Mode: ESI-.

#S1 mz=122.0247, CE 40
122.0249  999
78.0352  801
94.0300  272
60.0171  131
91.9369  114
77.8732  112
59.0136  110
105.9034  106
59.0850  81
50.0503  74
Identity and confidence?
Losses from the precursor: CO to 94.0300, CO2 to 78.0352. Candidate ion formulas, none certain: C6H4NO2- (48% of fragment height). The first would be C6H5NO2 as [M-H]-. Under C6H4NO2-: fragment formulas: 94.0300 C5H4NO-, 78.0352 C5H4N-. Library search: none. Elutes at 1463 s.

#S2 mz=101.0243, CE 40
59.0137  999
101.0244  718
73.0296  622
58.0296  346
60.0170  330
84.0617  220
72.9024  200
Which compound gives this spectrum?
Losses from the precursor: CO to 73.0296, C2H2O to 59.0137. Likely formula C4H6O3 ([M-H]-, ion C4H5O3-). A better scan would help confirm this. Estimated probability 0.92. Elutes at 1479 s.
Chance of each structure for C4H6O3 [M-H]-: 0.27 2-methylprop-2-eneperoxoic acid, C=C(C)C(=O)OO; 0.06 but-2-eneperoxoic acid, CC=CC(=O)OO; 0.03 oxido(3-oxobutan-2-ylidene)oxidanium, CC(=O)C(C)=[O+][O-]; 0.64 something else

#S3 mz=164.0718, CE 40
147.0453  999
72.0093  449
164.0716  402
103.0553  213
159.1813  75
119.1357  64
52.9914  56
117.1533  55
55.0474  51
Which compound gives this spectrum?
Losses from the precursor: NH3 to 147.0453. Main product ions: 147.0453 C9H7O2-, 72.0093 C2H2NO2-. [M-H]- of C9H11NO2, probably Phenylalanine, NC(Cc1ccccc1)C(=O)O. Class: Carboxylic acids and derivatives. Estimated probability 0.73. Elutes at 1467 s.
Chance of each structure for C9H11NO2 [M-H]-: 0.73 Phenylalanine, NC(Cc1ccccc1)C(=O)O; 0.27 something else

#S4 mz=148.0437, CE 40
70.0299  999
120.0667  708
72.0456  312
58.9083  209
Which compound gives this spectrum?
Fragments: 72.0456 C3H6NO-, 70.0299 C3H4NO-. Likely formula C5H11NO2S ([M-H]-, ion C5H10NO2S-). Estimated probability 0.70. Elutes at 1433 s.

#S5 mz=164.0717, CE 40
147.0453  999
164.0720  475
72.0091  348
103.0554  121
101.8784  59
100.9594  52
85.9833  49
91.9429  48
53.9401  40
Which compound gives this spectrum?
Losses from the precursor: NH3 to 147.0453. Peaks explained: 147.0453 C9H7O2-, 103.0554 C8H7-, 72.0091 C2H2NO2-. [M-H]- of C9H11NO2, probably Phenylalanine, NC(Cc1ccccc1)C(=O)O. Class: Carboxylic acids and derivatives. Estimated probability 0.73. Elutes at 1455 s.
Chance of each structure for C9H11NO2 [M-H]-: 0.73 Phenylalanine, NC(Cc1ccccc1)C(=O)O; 0.27 something else

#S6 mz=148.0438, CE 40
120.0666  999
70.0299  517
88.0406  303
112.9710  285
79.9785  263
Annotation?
Fragments: 88.0406 C3H6NO2-, 70.0299 C3H4NO-. Likely formula C5H11NO2S ([M-H]-, ion C5H10NO2S-). Much of the strong signal is not assigned to this ion. Elutes at 1444 s.

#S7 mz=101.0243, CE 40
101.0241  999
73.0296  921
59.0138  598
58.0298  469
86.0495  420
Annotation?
Losses from the precursor: CO to 73.0296, C2H2O to 59.0138. Fragments: 73.0296 C3H5O2-, 59.0138 C2H3O2-. Likely formula C4H6O3 ([M-H]-, ion C4H5O3-). Estimated probability 0.79. Elutes at 1469 s.
Chance of each structure for C4H6O3 [M-H]-: 0.07 Acetic anhydride, CC(=O)OC(C)=O; 0.05 2-methylprop-2-eneperoxoic acid, C=C(C)C(=O)OO; 0.88 something else

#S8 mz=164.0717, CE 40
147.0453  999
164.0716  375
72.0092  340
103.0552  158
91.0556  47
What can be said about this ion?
Losses from the precursor: NH3 to 147.0453. Fragments: 147.0453 C9H7O2-, 72.0092 C2H2NO2-. [M-H]- of C9H11NO2, probably Phenylalanine, NC(Cc1ccccc1)C(=O)O. Class: Carboxylic acids and derivatives. Estimated probability 0.75. Elutes at 1488 s.
Chance of each structure for C9H11NO2 [M-H]-: 0.75 Phenylalanine, NC(Cc1ccccc1)C(=O)O; 0.25 something else

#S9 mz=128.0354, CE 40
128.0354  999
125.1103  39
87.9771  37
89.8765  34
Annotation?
Ion formula probably C5H6NO3-. Elutes at 1466 s.

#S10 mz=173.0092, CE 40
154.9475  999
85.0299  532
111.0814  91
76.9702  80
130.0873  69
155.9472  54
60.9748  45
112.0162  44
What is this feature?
[M-H]- of C6H6O6, probably Aconitic acid, O=C(O)C=C(CC(=O)O)C(=O)O. Much of the strong signal is not assigned to this ion. The spectrum may be mixed. Elutes at 1452 s.

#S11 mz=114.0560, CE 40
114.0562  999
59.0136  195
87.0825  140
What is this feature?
Likely formula C5H9NO2 ([M-H]-, ion C5H8NO2-). A better scan would help confirm this. Estimated probability 0.84. Elutes at 1474 s.

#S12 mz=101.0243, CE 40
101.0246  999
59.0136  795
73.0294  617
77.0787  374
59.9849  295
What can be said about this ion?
Losses from the precursor: CO to 73.0294, C2H2O to 59.0136. Fragments: 73.0294 C3H5O2-, 59.0136 C2H3O2-. Likely formula C4H6O3 ([M-H]-, ion C4H5O3-). Estimated probability 0.85. Elutes at 1446 s.
Chance of each structure for C4H6O3 [M-H]-: 0.14 1-hydroxyethenyl acetate, C=C(O)OC(C)=O; 0.06 Acetic anhydride, CC(=O)OC(C)=O; 0.04 2,3-dihydroxybut-3-enal, C=C(O)C(O)C=O; 0.76 something else

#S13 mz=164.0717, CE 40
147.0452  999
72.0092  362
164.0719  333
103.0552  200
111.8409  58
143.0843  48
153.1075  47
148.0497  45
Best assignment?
Losses from the precursor: NH3 to 147.0452. Main product ions: 147.0452 C9H7O2-, 103.0552 C8H7-, 72.0092 C2H2NO2-. [M-H]- of C9H11NO2, probably Phenylalanine, NC(Cc1ccccc1)C(=O)O. Class: Carboxylic acids and derivatives. Estimated probability 0.73. Elutes at 1444 s.
Chance of each structure for C9H11NO2 [M-H]-: 0.73 Phenylalanine, NC(Cc1ccccc1)C(=O)O; 0.27 something else

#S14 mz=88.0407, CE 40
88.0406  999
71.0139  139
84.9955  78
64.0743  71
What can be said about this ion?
Losses from the precursor: NH3 to 71.0139. Ion formula probably C3H6NO2-. Elutes at 1470 s.

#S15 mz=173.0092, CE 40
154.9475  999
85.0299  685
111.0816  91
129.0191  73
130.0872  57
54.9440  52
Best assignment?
Tentatively Aconitic acid, O=C(O)C=C(CC(=O)O)C(=O)O (C6H6O6, [M-H]-). Much of the strong signal is not assigned to this ion. The spectrum may be mixed. Elutes at 1463 s.

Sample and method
Species: Mus musculus
MS platform: Thermo Q Exactive Orbitrap
Extract: 80% methanol
Material: T cells
This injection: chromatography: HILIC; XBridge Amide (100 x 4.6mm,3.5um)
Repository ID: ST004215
